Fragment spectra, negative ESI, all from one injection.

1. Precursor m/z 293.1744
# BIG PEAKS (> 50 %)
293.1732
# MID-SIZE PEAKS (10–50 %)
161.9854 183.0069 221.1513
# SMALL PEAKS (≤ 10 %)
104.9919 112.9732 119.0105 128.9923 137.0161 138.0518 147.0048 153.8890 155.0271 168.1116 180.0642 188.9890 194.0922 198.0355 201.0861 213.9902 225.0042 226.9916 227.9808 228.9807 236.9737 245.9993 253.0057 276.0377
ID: Tentative composition C17H25O4-. Retention time: 0.1 min. Energy setting: 21.

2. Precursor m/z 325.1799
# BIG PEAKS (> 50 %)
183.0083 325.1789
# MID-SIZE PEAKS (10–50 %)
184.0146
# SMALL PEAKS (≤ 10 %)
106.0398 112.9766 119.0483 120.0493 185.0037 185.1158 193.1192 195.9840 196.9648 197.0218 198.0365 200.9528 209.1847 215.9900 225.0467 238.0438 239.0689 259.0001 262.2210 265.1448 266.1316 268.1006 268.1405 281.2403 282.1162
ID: Probably not a sample metabolite as such: iron adduct ion, FeC12H33N2O4-. Estimated probability 0.54. Retention time: 0.2 min. Energy setting: 24.

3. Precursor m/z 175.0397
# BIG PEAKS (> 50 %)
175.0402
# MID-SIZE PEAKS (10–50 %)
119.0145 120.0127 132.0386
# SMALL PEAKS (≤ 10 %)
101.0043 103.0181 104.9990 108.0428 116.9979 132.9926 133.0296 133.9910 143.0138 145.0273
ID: Probably not a sample metabolite as such: calcium adduct ion, CaC5H10N3Na-. Estimated probability 0.59. Retention time: 0.2 min. Energy setting: 12.

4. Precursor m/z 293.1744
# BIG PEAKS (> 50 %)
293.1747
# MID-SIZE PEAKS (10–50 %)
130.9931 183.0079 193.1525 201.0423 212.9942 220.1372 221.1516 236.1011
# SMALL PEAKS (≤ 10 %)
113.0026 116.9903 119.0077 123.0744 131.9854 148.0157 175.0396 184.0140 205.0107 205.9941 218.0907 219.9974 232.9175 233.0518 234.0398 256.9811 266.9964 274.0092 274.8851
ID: Tentative composition C17H25O4-. Retention time: 0.2 min. Energy setting: 21.

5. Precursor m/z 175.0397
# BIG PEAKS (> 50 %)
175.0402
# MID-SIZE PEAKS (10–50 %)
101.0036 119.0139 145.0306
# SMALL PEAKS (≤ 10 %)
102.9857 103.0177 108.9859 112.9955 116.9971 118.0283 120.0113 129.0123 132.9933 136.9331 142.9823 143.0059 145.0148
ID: Probably not a sample metabolite as such: calcium adduct ion, CaC5H10N3Na-. Estimated probability 0.59. Retention time: 0.5 min. Energy setting: 12.

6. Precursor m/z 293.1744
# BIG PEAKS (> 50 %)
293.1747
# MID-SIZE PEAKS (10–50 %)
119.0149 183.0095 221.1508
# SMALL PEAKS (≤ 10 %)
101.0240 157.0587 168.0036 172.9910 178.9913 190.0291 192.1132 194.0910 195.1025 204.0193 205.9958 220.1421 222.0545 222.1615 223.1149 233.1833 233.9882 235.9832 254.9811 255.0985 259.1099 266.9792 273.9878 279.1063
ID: Likely formula C17H26O4 ([M-H]-, ion C17H25O4-). Retention time: 0.5 min. Energy setting: 21.

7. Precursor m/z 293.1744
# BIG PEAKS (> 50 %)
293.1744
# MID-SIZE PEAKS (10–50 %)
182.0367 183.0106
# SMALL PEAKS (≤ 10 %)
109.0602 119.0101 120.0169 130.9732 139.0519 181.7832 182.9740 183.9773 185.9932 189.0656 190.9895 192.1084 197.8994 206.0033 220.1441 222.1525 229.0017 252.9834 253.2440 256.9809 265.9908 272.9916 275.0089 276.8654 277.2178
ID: Tentative composition C17H25O4-. This scan alone may not settle the call. Retention time: 0.7 min. Energy setting: 21.

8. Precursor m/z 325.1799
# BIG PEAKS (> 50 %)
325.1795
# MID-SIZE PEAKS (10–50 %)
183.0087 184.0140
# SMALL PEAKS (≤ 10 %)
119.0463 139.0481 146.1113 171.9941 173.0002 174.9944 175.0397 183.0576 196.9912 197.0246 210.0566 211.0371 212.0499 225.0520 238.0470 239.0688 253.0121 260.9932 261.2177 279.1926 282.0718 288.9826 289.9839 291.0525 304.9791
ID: The ion is C18H29O3S-. This scan alone may not settle the call. Retention time: 0.9 min. Energy setting: 24.

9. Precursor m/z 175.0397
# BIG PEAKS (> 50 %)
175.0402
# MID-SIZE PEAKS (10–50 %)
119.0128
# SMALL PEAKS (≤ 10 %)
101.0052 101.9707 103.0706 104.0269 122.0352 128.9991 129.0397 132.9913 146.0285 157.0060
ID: Neutral losses: C2H6O to 128.9991. Candidate ion formulas, none certain: C10H7O3- (score 0.32, explains 21%). Retention time: 0.9 min. Energy setting: 12.

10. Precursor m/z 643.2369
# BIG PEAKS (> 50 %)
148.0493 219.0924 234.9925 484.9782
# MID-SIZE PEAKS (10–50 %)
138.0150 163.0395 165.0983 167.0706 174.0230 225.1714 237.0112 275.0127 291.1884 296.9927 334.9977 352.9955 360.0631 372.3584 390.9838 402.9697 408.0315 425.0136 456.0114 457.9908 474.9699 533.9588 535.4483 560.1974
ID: Tentatively Reserpine, COC(=O)C1C2CC3c4[nH]c5cc(OC)ccc5c4CCN3CC2CC(OC(=O)c2cc(OC)c(OC)c(OC)c2)C1OC (C33H40N2O9, [M+Cl]-). Another ion of the same compound would help confirm this. Estimated probability 0.56. Retention time: 1.2 min. Energy setting: 49.
Assigned peaks: m/z 163.0395 C9H7O3-; m/z 167.0706 C9H11O3-; m/z 174.0230 C11H7Cl-•; m/z 219.0924 C14H16Cl-; m/z 237.0112 C3H10ClN2O8-; m/z 360.0631 C18H15ClNO5-; m/z 390.9838 C17H8ClO9-; m/z 408.0315 C17H13ClN2O8-•

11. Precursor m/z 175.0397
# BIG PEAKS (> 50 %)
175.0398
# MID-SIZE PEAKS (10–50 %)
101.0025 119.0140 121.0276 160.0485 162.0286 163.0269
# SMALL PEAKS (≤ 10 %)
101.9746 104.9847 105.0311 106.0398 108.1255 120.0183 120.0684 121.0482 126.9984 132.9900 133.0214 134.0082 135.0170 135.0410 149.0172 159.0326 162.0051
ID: Tentative composition C10H7O3-. Possibly formed in the source. Retention time: 1.5 min. Energy setting: 12.

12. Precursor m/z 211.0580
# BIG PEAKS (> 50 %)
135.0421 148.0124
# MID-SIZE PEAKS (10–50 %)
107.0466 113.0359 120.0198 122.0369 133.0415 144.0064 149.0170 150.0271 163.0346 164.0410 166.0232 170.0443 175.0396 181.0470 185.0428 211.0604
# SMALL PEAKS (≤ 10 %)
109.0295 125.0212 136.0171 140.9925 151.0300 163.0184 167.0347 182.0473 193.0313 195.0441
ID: Neutral losses: CH2O to 181.0470. Retention time: 1.5 min. Energy setting: 14.

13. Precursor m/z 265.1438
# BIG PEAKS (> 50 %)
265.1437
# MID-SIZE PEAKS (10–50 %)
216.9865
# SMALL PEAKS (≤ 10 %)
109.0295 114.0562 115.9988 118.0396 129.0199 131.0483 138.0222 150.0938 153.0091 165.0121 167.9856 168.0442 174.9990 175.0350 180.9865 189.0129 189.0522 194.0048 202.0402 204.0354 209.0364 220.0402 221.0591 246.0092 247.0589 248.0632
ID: Tentative composition C15H21O4-. This scan alone may not settle the call. Retention time: 1.7 min. Energy setting: 19.

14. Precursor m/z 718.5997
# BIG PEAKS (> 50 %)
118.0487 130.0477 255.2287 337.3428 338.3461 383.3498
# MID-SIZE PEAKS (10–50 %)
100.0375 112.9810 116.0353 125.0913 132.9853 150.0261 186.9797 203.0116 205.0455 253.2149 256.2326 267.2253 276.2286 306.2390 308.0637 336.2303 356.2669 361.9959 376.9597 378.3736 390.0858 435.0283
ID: Low-mass fragments fit 116.0353 C4H6NO3-. Retention time: 1.7 min. Energy setting: 55.

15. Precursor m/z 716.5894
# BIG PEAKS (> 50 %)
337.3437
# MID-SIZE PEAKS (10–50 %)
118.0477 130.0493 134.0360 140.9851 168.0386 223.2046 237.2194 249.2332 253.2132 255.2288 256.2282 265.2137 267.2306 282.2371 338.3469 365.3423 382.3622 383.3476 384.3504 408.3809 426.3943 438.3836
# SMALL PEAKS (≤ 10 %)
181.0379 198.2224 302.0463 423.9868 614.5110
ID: Low-mass fragments fit 130.0493 C5H8NO3-. Retention time: 1.7 min. Energy setting: 55.

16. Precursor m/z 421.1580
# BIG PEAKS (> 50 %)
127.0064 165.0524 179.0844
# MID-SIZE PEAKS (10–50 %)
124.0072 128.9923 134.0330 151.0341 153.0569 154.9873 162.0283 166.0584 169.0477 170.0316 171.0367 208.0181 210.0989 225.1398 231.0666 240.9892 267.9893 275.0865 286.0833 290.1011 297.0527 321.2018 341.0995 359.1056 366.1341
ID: Unassigned. Retention time: 1.7 min. Energy setting: 31.

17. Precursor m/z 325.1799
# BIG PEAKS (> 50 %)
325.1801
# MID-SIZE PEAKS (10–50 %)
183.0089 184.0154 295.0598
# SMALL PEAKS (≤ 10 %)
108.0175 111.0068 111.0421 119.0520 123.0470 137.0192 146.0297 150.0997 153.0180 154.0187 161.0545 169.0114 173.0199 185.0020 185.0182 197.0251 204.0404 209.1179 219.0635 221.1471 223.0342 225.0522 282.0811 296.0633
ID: Tentative composition C18H29O3S-. This scan alone may not settle the call. Retention time: 1.7 min. Energy setting: 24.

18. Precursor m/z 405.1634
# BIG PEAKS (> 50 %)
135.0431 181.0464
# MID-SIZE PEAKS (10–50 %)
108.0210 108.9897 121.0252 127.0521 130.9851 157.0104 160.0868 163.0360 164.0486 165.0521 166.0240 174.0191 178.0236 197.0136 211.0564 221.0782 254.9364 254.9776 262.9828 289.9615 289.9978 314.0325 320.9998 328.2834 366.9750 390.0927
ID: Low-mass fragments fit 166.0240 C6H4N3O3-. Candidate ion formulas, none certain: C14H26N6O6P- (score 0.09, explains 68%). Retention time: 1.8 min. Energy setting: 30.

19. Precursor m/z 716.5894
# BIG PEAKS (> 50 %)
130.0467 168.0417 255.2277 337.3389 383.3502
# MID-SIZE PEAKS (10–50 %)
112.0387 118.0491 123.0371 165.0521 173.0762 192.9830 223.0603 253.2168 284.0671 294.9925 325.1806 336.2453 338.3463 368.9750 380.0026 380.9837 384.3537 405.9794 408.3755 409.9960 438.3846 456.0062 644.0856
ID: Low-mass fragments fit 118.0491 C4H8NO3-, 112.0387 C5H6NO2-. Retention time: 1.8 min. Energy setting: 55.

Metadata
Species: Homo sapiens
Acquired on: Agilent 6550 QTOF
Clinical group: unexplained infertility
Method: HILIC negative mode
Material: follicular fluid
Sample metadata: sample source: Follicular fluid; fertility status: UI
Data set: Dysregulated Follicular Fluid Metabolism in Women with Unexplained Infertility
